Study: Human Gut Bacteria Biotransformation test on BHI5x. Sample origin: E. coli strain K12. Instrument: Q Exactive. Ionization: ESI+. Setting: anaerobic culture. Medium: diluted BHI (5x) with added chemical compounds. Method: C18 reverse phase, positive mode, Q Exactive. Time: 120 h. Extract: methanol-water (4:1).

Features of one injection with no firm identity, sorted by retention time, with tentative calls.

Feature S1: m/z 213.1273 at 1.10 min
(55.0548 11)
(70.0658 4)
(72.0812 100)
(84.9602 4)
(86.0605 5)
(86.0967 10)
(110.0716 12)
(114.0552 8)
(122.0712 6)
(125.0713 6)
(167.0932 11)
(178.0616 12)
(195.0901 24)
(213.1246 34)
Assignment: By mass alone: 55.0548 C4H7+.

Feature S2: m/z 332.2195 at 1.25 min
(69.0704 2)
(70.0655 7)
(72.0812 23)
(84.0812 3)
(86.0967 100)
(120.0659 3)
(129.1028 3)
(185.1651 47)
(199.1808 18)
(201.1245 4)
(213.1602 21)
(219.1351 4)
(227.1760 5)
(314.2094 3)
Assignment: Ion C15H30N3O5+, likely [M+H]+ of C15H29N3O5; structure open. Likely class: Polypeptides.
Ranked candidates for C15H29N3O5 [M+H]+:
Ile-Ile-Ser, CCC(C)C(N)C(=O)NC(C(=O)NC(CO)C(=O)O)C(C)CC 9%
Ile-Leu-Ser, CCC(C)C(N)C(=O)NC(CC(C)C)C(=O)NC(CO)C(=O)O 8%
Leu-Ile-Ser, CCC(C)C(NC(=O)C(N)CC(C)C)C(=O)NC(CO)C(=O)O 7%
Leu-Leu-Ser, CC(C)CC(N)C(=O)NC(CC(C)C)C(=O)NC(CO)C(=O)O 5%
other 71%
Annotated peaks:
70.0655 = C4H8N+
72.0812 = C4H10N+
86.0967 = C5H12N+
185.1651 = C10H21N2O+
199.1808 = C11H23N2O+
201.1245 = C9H17N2O3+
213.1602 = C11H21N2O2+
219.1351 = C9H19N2O4+
227.1760 = C12H23N2O2+

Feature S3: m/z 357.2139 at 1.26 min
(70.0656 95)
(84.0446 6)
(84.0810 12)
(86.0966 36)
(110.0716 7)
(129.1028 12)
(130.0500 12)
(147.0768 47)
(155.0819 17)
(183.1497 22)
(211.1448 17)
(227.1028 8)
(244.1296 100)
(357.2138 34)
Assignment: [M+H]+ of C16H28N4O5; a weak lead is Ile-Pro-Gln, CCC(C)C(N)C(=O)N1CCCC1C(=O)NC(CCC(N)=O)C(=O)O or something close to it.
Ranked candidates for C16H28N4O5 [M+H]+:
Leu-Pro-Gln, CC(C)CC(N)C(=O)N1CCCC1C(=O)NC(CCC(N)=O)C(=O)O 24%
Ile-Pro-Gln, CCC(C)C(N)C(=O)N1CCCC1C(=O)NC(CCC(N)=O)C(=O)O 15%
other 61%
Annotated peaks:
70.0656 = C4H8N+
84.0446 = C4H6NO+
84.0810 = C5H10N+
86.0966 = C5H12N+
110.0716 = C5H8N3+
129.1028 = C6H13N2O+
130.0500 = C5H8NO3+
147.0768 = C5H11N2O3+
155.0819 = C7H11N2O2+
183.1497 = C10H19N2O+
211.1448 = C11H19N2O2+
227.1028 = C10H15N2O4+
244.1296 = C10H18N3O4+
357.2138 = precursor
